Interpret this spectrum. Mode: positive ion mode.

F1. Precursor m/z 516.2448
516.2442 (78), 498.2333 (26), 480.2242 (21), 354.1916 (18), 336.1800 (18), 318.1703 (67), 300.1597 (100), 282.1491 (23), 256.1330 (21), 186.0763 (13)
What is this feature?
Best ion formula, uncertain: C24H38NO11+. A better scan would help confirm this. RT 1.9 min.

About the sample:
Organism or sample type: Arnoglossum plantagineum
MS platform: Orbitrap Fusion
Sample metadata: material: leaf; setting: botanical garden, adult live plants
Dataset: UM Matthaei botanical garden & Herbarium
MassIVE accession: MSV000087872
